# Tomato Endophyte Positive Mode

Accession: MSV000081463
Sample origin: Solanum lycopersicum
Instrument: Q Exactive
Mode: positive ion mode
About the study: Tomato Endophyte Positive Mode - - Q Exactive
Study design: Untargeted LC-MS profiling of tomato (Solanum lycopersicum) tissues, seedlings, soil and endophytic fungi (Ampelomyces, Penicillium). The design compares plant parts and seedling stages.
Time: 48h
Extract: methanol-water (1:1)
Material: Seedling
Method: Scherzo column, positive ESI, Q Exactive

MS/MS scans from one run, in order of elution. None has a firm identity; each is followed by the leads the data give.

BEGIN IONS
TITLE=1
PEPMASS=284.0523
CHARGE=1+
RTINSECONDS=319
80.049 7 C5H6N+
81.034 8 C5H5O+
84.044 22 C4H6NO+
96.044 5 C5H6NO+
98.060 28 C5H8NO+
98.984 5 H4O4P+
108.044 37 C6H6NO+
109.028 17 C6H5O2+
113.023 11 C5H5O3+
124.039 4 C6H6NO2+
126.055 100 C6H8NO2+
138.055 21 C7H8NO2+
140.994 8 C2H6O5P+
150.055 26 C8H8NO2+
168.065 51
206.021 52 C6H9NO5P+
248.032 15 C8H11NO6P+
284.052 9 precursor
END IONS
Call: Likely N-Acetyl-D-Glucosamine 6-Phosphate, CC(=O)NC1C(O)OC(COP(=O)(O)O)C(O)C1O (C8H16NO9P, [M+H-H2O]+).
Ranked candidates for C8H16NO9P [M+H-H2O]+: N-Acetyl-D-Glucosamine 6-Phosphate, CC(=O)NC1C(O)OC(COP(=O)(O)O)C(O)C1O: 0.77; not listed: 0.23

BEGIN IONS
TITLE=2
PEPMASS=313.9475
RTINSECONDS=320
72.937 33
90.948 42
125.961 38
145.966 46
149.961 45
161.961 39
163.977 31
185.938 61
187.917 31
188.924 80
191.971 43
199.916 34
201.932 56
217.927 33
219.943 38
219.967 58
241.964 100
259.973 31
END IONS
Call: Reads as inorganic or metal-containing ion.

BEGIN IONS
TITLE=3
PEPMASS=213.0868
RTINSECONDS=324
84.044 100 C4H6NO+
87.008 2
89.007 2
98.012 7
101.997 3
111.002 14
120.007 6
130.050 56 C5H8NO3+
134.005 4
143.011 5
144.008 3
156.997 3
157.999 2
158.996 3
161.012 2
177.007 5
178.011 2
202.986 2
END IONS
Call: Tentative composition C9H13N2O4+.

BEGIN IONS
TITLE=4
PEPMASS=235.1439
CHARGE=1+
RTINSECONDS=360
72.081 24 C4H10N+
89.107 16 C4H13N2+
91.054 4
119.049 16 C8H7O+
147.044 100 C9H7O2+
179.106 2
218.118 8 C13H16NO2+
235.144 10 precursor
END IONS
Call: [M+H]+ of C13H18N2O2; probably Coumaroyl putrescin, NCCCCNC(=O)C=Cc1ccc(O)cc1 or a near isomer. Likely class: Cinnamic acids and derivatives.
Ranked candidates for C13H18N2O2 [M+H]+: Coumaroyl putrescin, NCCCCNC(=O)C=Cc1ccc(O)cc1: 0.45; not listed: 0.55

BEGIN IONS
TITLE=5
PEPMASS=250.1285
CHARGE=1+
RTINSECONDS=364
70.065 3
85.029 19 C4H5O2+
88.076 100 C4H10NO+
97.029 2
97.065 3
109.028 2
112.021 2
120.080 2
124.039 1
127.039 3
136.062 48 C5H6N5+
140.017 2
145.049 1
145.065 1
186.022 10
204.033 2
204.101 2
250.128 32 precursor
END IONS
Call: Ion C11H16N5O2+, likely [M+H]+ of C11H15N5O2; structure open. This scan alone may not settle the call.

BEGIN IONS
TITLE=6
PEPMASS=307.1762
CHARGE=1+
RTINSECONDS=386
72.081 6 C4H10N+
81.070 5 C6H9+
84.044 13 C4H6NO+
84.081 16 C5H10N+
95.086 3
114.103 14 C5H12N3+ (piece *CCCCNC(=N)N)
117.033 5 C8H5O+
130.050 4 C5H8NO3+
131.129 7 C5H15N4+ (piece *NCCCCNC(=N)N)
145.028 43 C9H5O2+
149.060 3
177.055 100 C10H9O3+ feruloyl acylium
215.140 7 C10H19N2O3+
243.170 12
247.144 3
248.127 3
290.149 8 C15H20N3O3+
307.176 64 precursor
END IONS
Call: Likely Feruloyl agmatine, COc1cc(C=CC(=O)NCCCCNC(=N)N)ccc1O (C15H22N4O3, [M+H]+).
Ranked candidates for C15H22N4O3 [M+H]+: Feruloyl agmatine, COc1cc(C=CC(=O)NCCCCNC(=N)N)ccc1O: 0.77; not listed: 0.23

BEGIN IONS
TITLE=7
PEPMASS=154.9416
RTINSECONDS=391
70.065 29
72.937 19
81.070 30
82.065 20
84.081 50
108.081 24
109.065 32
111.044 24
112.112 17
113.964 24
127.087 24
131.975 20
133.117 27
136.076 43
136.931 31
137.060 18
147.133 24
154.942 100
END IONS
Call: Precursor loses H2O to 136.931.

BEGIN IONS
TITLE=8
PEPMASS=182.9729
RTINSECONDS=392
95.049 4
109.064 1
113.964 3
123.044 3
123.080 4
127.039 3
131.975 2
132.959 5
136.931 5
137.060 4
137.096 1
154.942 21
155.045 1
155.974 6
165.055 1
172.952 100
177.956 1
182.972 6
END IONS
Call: Reads as inorganic or metal-containing ion.

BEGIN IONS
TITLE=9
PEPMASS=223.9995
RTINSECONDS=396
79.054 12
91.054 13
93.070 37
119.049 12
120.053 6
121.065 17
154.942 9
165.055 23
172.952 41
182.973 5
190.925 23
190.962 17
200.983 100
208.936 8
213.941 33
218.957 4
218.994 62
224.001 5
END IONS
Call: No confident match or formula.

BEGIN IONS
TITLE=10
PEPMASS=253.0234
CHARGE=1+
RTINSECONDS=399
72.081 7
98.984 100 H4O4P+
104.107 5
107.078 1
107.085 1
116.995 2
127.015 30 C2H8O4P+
132.102 1
149.027 1
154.941 3
172.952 17
182.154 7
190.963 6
200.983 2
END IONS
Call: Tentative composition C4H15O8P2+. Likely class: Organic phosphoric acids and derivatives.
Ranked candidates for C2H7O4P [2M+H]+: Ethyl dihydrogen phosphate, CCOP(=O)(O)O: 0.30; not listed: 0.70

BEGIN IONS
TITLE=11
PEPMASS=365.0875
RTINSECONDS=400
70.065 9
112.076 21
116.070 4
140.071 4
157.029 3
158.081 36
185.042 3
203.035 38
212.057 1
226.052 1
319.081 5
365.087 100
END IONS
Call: Precursor loses CH2O2 to 319.081, C6H10O5 to 203.035. Fragments with one fitting formula: 158.081 C7H12NO3+, 140.071 C7H10NO2+, 116.070 C5H10NO2+, 112.076 C6H10NO+, 70.065 C4H8N+. Often a marker: 70.065 (proline immonium); isomers are possible. Candidate ion formulas, none certain: C18H13N4O5+, score 0.68.

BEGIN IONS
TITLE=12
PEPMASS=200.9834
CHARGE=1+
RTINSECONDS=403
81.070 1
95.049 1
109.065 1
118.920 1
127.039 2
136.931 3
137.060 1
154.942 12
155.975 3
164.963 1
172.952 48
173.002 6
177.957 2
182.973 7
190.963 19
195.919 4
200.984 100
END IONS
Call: Reads as inorganic or metal-containing ion.

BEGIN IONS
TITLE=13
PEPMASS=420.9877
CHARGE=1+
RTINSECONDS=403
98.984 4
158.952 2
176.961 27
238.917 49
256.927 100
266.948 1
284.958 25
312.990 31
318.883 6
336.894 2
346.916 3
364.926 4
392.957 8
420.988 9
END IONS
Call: Reads as inorganic or metal-containing ion.

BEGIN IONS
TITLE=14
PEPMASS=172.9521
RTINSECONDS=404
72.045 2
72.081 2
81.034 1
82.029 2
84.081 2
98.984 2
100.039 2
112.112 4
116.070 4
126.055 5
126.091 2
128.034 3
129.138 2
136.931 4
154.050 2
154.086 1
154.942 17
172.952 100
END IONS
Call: Reads as iron adduct ion (FeC2H3N3O3+).

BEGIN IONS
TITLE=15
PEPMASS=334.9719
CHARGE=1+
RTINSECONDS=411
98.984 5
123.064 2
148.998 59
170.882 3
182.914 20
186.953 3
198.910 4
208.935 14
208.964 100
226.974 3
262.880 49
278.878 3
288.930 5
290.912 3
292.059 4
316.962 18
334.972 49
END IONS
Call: Reads as inorganic or metal-containing ion.

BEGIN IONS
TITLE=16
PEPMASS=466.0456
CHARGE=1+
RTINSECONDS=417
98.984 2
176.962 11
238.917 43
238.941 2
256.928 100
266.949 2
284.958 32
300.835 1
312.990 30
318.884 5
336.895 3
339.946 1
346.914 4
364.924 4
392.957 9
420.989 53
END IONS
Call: Reads as inorganic or metal-containing ion.

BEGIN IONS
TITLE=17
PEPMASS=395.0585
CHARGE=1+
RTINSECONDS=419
74.027 1
117.034 2
135.044 2
142.939 3
145.028 6 C9H5O2+
154.189 1
159.915 1
163.039 41 C9H7O3+
180.173 1
185.020 11 C9H6NaO3+
215.016 3
233.027 100 C6H10NaO8+
268.891 2
395.059 33 precursor
END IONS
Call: Tentatively 2-O-caffeoylglucaric acid, O=C(C=Cc1ccc(O)c(O)c1)OC(C(=O)O)C(O)C(O)C(O)C(=O)O (C15H16O11, [M+Na]+). Likely class: Organooxygen compounds.
Ranked candidates for C15H16O11 [M+Na]+: 2-O-caffeoylglucaric acid, O=C(C=Cc1ccc(O)c(O)c1)OC(C(=O)O)C(O)C(O)C(O)C(=O)O: 0.60; O=C(C=Cc1ccc(O)c(O)c1)OC(=O)C(O)C(O)C(O)C(O)C(=O)O: 0.04; not listed: 0.36

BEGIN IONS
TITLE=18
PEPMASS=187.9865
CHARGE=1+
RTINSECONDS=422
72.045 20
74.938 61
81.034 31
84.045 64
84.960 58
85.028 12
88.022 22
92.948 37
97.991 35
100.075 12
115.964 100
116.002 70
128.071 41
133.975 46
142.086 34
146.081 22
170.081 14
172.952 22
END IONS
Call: Unassigned.

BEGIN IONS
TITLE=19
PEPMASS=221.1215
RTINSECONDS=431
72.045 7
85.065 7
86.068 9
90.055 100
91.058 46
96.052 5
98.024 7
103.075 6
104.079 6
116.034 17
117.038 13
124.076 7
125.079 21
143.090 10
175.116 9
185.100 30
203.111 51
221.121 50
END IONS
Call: Composition C9H18NO5+; not identified further. What was isolated is the M+1 isotope of that ion.

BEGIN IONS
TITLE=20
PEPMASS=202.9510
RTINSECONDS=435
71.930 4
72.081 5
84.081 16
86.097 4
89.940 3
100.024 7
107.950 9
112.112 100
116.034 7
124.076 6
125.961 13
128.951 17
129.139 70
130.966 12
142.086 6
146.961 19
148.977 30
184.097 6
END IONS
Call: Reads as iron adduct ion (FeC4H5NO5+). This scan alone may not settle the call.

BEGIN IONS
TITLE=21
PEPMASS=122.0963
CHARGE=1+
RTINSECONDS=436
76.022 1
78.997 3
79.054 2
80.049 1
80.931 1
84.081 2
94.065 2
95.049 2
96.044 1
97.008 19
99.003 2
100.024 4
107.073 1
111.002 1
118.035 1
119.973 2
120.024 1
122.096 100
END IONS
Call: Composition C8H12N+; not identified further.

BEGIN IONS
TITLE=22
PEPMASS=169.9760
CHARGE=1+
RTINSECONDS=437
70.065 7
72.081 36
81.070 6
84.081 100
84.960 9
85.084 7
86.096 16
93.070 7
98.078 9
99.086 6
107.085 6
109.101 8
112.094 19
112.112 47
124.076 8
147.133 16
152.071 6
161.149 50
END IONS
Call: Not annotated.

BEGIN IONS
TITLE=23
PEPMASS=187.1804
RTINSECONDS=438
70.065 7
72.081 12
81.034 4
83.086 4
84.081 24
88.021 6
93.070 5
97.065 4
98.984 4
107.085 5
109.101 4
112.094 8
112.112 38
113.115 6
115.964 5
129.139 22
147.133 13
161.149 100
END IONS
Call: Composition C10H23N2O+; not identified further. This scan alone may not settle the call. Some main peaks are unassigned, so the spectrum may be mixed.

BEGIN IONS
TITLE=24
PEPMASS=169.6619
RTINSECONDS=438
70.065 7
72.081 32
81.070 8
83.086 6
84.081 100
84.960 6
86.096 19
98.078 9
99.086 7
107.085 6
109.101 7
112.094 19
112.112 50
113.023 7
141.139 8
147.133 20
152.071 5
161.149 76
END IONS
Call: Unassigned.

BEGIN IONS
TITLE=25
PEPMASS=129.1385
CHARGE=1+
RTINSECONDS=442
70.065 1
71.049 2
72.081 4 C4H10N+
78.997 1
83.049 4
83.068 2
84.044 20
84.081 33 C5H10N+
85.028 1
88.953 1
97.008 18
105.955 1
111.044 2
112.112 100 C7H14N+
120.024 4
123.966 2
129.139 51 precursor
END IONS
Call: Ion C7H17N2+, likely [M+H]+ of C7H16N2; structure open. This scan alone may not settle the call.
Ranked candidates for C7H16N2 [M+H]+: 3-pyrrolidin-1-ylpropan-1-amine, NCCCN1CCCC1: 0.12; 1,5-diazonane, C1CCNCCCNC1: 0.04; not listed: 0.84
